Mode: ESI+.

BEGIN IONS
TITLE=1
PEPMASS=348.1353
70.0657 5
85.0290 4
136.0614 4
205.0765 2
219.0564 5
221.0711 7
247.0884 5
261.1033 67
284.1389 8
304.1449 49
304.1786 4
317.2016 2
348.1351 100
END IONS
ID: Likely Ofloxacin impurity e, CC1COc2c(N3CCNCC3)c(F)cc3c(=O)c(C(=O)O)cn1c23 (C17H18FN3O4, [M+H]+). Elutes at 4.9 min.
Possible structures for C17H18FN3O4 [M+H]+ (probability): Ofloxacin impurity e, CC1COc2c(N3CCNCC3)c(F)cc3c(=O)c(C(=O)O)cn1c23 (76%); not listed (24%)
Assigned peaks: 348.1351 precursor; 221.0711 C14H9N2O+; 136.0614 C4H10NO4+; 85.0290 C4H5O2+; 70.0657 C4H8N+

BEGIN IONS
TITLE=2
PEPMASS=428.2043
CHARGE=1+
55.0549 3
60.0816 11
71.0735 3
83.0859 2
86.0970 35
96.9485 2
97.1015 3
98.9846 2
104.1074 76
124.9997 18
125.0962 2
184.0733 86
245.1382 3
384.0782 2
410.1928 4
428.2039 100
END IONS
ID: Probably LPC 9:1;O2, C17H34NO9P, as [M+H]+. Elutes at 5.0 min.
Assigned peaks: 428.2039 precursor; 184.0733 C5H15NO4P+; 124.9997 C2H6O4P+; 104.1074 C5H14NO+; 86.0970 C5H12N+; 60.0816 C3H10N+

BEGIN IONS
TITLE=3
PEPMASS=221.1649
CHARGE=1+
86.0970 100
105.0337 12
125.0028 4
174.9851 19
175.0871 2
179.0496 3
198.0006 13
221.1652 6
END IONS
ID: [M+H]+ of C13H20N2O; best candidate, uncertain: prilocaine, CCCNC(C)C(=O)Nc1ccccc1C. Likely class: Carboxylic acids and derivatives. Elutes at 5.1 min.
Possible structures for C13H20N2O [M+H]+ (probability): prilocaine, CCCNC(C)C(=O)Nc1ccccc1C (64%); not listed (36%)
Assigned peaks: 221.1652 precursor; 105.0337 C7H5O+; 86.0970 C5H12N+

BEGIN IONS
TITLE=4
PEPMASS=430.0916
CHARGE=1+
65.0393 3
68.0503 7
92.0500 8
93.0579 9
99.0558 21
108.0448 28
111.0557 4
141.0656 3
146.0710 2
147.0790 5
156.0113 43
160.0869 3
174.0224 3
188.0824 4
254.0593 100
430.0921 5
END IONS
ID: Likely Cc1cc(N(C2OC(C(=O)O)C(O)C(O)C2O)S(=O)(=O)c2ccc(N)cc2)no1 (C16H19N3O9S, [M+H]+). Elutes at 5.1 min.
Possible structures for C16H19N3O9S [M+H]+ (probability): Cc1cc(N(C2OC(C(=O)O)C(O)C(O)C2O)S(=O)(=O)c2ccc(N)cc2)no1 (72%); Cc1cc(N(C(=O)C2OC(O)C(O)C(O)C2O)S(=O)(=O)c2ccc(N)cc2)no1 (4%); not listed (24%)
Assigned peaks: 430.0921 precursor; 254.0593 C10H12N3O3S+; 188.0824 C10H10N3O+; 156.0113 C6H6NO2S+; 111.0557 C5H7N2O+; 108.0448 C6H6NO+; 99.0558 C4H7N2O+; 92.0500 C6H6N+; 68.0503 C4H6N+

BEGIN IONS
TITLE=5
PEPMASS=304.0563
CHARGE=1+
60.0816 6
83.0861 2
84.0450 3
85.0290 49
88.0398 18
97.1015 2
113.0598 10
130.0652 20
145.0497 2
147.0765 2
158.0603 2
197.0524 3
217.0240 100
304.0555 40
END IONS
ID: Unknown. Elutes at 5.1 min.

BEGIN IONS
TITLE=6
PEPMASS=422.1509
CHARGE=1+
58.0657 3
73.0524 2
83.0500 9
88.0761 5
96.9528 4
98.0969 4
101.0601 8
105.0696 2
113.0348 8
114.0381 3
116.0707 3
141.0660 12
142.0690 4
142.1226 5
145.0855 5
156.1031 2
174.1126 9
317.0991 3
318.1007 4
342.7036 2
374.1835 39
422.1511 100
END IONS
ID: Ion formula C21H25N3NaO3S+; adduct and structure open. This ion alone may not settle the call. Elutes at 5.2 min.
Assigned peaks: 422.1511 precursor; 174.1126 C8H16NO3+; 156.1031 C8H14NO2+; 145.0855 C7H13O3+; 142.1226 C8H16NO+; 141.0660 C6H9N2O2+; 116.0707 C5H10NO2+; 113.0348 C4H5N2O2+; 105.0696 C8H9+; 101.0601 C5H9O2+; 98.0969 C6H12N+; 88.0761 C4H10NO+; 83.0500 C5H7O+; 58.0657 C3H8N+

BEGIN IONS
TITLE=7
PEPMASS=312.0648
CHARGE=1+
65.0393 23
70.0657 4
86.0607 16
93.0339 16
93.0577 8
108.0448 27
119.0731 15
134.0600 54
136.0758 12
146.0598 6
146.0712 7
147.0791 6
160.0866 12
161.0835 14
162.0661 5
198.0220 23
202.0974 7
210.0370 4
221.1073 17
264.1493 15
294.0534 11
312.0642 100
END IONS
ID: [M+H]+ of C12H13N3O5S; best candidate, uncertain: N4-acetyl-5-hydroxysulfamethoxazole*, CC(=O)Nc1ccc(S(=O)(=O)Nc2cc(CO)on2)cc1. Elutes at 5.2 min.
Possible structures for C12H13N3O5S [M+H]+ (probability): N4-acetyl-5-hydroxysulfamethoxazole*, CC(=O)Nc1ccc(S(=O)(=O)Nc2cc(CO)on2)cc1 (61%); not listed (39%)
Assigned peaks: 312.0642 precursor; 202.0974 C11H12N3O+; 198.0220 C8H8NO3S+; 162.0661 C8H8N3O+; 161.0835 C10H11NO+•; 160.0866 C9H10N3+; 147.0791 C8H9N3+•; 146.0712 C8H8N3+; 146.0598 C9H8NO+; 136.0758 C8H10NO+; 134.0600 C8H8NO+; 119.0731 C8H9N+•; 108.0448 C6H6NO+; 93.0577 C6H7N+•; 93.0339 C6H5O+; 86.0607 C4H8NO+; 70.0657 C4H8N+; 65.0393 C5H5+

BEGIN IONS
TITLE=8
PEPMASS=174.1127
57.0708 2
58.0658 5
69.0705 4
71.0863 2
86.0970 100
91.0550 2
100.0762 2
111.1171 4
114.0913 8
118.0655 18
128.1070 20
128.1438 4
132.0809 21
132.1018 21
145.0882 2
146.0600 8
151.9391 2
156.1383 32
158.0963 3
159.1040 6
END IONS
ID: [M+H]+ of C8H15NO3; a weak lead is N-acetyl-l-leucine, CC(=O)NC(CC(C)C)C(=O)O or something close to it. Elutes at 5.3 min.
Possible structures for C8H15NO3 [M+H]+ (probability): N-acetyl-l-leucine, CC(=O)NC(CC(C)C)C(=O)O (55%); N-Acetyl-allo-isoleucine, CCC(C)C(NC(C)=O)C(=O)O (6%); not listed (39%)
Assigned peaks: 132.1018 C6H14NO2+; 128.1070 C7H14NO+; 114.0913 C6H12NO+; 86.0970 C5H12N+; 58.0658 C3H8N+

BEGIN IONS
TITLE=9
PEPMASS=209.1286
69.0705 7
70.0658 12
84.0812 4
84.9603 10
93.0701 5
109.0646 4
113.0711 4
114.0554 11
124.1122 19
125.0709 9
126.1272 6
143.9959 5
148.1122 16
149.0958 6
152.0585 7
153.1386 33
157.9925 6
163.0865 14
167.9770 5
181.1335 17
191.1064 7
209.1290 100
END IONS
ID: Tentative composition C11H17N2O2+. Elutes at 5.3 min.
Assigned peaks: 209.1290 precursor; 181.1335 C10H17N2O+; 163.0865 C9H11N2O+; 153.1386 C9H17N2+; 152.0585 C7H8N2O2+•; 149.0958 C10H13O+; 148.1122 C10H14N+; 126.1272 C8H16N+; 125.0709 C6H9N2O+; 124.1122 C8H14N+; 114.0554 C5H8NO2+; 113.0711 C5H9N2O+; 109.0646 C7H9O+; 93.0701 C7H9+; 84.0812 C5H10N+; 70.0658 C4H8N+; 69.0705 C5H9+

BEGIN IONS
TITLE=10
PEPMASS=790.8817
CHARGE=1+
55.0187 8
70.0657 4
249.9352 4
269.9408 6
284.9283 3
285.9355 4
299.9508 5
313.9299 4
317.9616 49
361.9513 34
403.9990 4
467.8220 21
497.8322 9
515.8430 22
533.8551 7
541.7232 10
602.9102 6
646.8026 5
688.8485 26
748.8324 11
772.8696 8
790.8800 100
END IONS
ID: No annotation. Elutes at 5.3 min.

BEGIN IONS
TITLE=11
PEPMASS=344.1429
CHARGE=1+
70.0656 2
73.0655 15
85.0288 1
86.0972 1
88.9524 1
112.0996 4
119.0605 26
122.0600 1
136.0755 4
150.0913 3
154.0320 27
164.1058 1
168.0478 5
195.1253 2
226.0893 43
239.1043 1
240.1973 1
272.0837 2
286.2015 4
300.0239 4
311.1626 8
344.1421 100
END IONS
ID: Best structure, with high confidence: COCCCOc1ccnc(CSc2nc3ccccc3[nH]2)c1C (C18H21N3O2S, [M+H]+). Elutes at 5.3 min.
Possible structures for C18H21N3O2S [M+H]+ (probability): COCCCOc1ccnc(CSc2nc3ccccc3[nH]2)c1C (99%); not listed (1%)
Assigned peaks: 344.1421 precursor; 168.0478 C8H10NOS+; 154.0320 C7H8NOS+; 150.0913 C9H12NO+; 136.0755 C8H10NO+; 119.0605 C7H7N2+; 73.0655 C4H9O+; 70.0656 C4H8N+

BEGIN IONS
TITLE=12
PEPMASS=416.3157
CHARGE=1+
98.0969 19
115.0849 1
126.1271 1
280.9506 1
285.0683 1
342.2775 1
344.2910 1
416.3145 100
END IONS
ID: Formula candidates: C26H42NO3+ (41% of fragment height). Elutes at 5.4 min.

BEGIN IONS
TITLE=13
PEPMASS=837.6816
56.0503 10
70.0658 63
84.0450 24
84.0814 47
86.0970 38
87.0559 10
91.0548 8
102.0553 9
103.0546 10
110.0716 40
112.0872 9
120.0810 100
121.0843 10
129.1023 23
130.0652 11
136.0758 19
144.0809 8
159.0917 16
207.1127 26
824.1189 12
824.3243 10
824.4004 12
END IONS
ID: No annotation. Elutes at 5.5 min.

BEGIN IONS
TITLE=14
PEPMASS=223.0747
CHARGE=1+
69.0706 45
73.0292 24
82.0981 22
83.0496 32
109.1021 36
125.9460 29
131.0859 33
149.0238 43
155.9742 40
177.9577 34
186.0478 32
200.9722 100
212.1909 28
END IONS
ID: Unassigned. Elutes at 5.5 min.

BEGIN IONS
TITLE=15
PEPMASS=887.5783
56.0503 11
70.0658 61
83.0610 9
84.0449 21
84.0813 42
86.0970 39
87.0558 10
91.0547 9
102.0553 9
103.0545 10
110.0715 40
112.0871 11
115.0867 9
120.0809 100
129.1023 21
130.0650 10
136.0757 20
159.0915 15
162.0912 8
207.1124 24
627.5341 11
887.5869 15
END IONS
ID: No confident match or formula. Elutes at 5.6 min.

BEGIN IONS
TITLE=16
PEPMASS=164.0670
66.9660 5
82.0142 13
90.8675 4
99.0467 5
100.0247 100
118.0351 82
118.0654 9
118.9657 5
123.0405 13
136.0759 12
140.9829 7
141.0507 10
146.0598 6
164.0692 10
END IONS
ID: Reads as magnesium adduct ion (MgC6H10N3O+). Elutes at 5.9 min.

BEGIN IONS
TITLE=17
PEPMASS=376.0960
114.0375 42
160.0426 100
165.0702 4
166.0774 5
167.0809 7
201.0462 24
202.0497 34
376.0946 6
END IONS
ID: Tentative composition C17H18N3O5S+. This ion alone may not settle the call. Elutes at 5.9 min.
Assigned peaks: 376.0946 precursor; 160.0426 C6H10NO2S+; 114.0375 C5H8NS+

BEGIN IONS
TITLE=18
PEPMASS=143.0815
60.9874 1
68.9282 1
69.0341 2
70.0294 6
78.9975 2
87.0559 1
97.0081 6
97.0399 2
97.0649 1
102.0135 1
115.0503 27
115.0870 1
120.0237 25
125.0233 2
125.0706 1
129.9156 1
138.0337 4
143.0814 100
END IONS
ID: Ion formula C6H11N2O2+; adduct and structure open. Possibly formed in the source. Elutes at 5.9 min.

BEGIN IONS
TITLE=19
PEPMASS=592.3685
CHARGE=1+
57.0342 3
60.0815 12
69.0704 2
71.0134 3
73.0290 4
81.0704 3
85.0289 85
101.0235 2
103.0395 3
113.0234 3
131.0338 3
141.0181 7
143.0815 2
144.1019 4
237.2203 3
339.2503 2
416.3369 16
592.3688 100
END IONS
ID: Likely formula C29H53NO11 ([M+H]+, ion C29H54NO11+). Elutes at 5.9 min.
Possible structures for C29H53NO11 [M+H]+ (probability): C[N+](C)(C)CC(CC(=O)[O-])OC(=O)CCCCCCCCCCCCCCCOC1OC(C(=O)O)C(O)C(O)C1O (in silico) (17%); not listed (83%)
Assigned peaks: 592.3688 precursor; 144.1019 C7H14NO2+; 141.0181 C6H5O4+; 85.0289 C4H5O2+; 73.0290 C3H5O2+; 60.0815 C3H10N+

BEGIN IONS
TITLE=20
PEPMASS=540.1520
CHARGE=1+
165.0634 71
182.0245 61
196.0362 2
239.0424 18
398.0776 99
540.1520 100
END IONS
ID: [M+Na]+ of C23H27N5O7S; probably piperacillin, CCN1CCN(C(=O)NC(C(=O)NC2C(=O)N3C2SC(C)(C)C3C(=O)O)c2ccccc2)C(=O)C1=O or a near isomer. Elutes at 6.0 min.
Possible structures for C23H27N5O7S [M+Na]+ (probability): piperacillin, CCN1CCN(C(=O)NC(C(=O)NC2C(=O)N3C2SC(C)(C)C3C(=O)O)c2ccccc2)C(=O)C1=O (88%); not listed (12%)
Assigned peaks: 540.1520 precursor; 398.0776 C14H16N5O7S+; 165.0634 C6H10N2NaO2+

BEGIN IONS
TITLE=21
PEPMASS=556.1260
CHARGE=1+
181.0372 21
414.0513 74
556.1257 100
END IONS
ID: [M+K]+ of C23H27N5O7S; probably piperacillin, CCN1CCN(C(=O)NC(C(=O)NC2C(=O)N3C2SC(C)(C)C3C(=O)O)c2ccccc2)C(=O)C1=O or a near isomer. This ion alone may not settle the call. Elutes at 6.0 min.
Assigned peaks: 556.1257 precursor; 181.0372 C6H10KN2O2+

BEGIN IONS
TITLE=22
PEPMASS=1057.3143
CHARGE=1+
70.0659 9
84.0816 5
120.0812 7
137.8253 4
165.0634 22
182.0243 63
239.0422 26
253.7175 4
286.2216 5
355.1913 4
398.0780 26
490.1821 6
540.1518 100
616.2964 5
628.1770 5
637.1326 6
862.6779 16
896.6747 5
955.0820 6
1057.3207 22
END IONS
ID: Ion formula C46H54N10NaO14S2+; adduct and structure open. Likely class: Carboxylic acids and derivatives. Elutes at 6.0 min.
Assigned peaks: 1057.3207 precursor; 120.0812 C8H10N+; 84.0816 C5H10N+; 70.0659 C4H8N+

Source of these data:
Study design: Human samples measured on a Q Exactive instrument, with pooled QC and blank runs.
This injection: run type: pooled QC; method: Q Exactive
Title: data grenoble-08-06-2020-blabla
Accession: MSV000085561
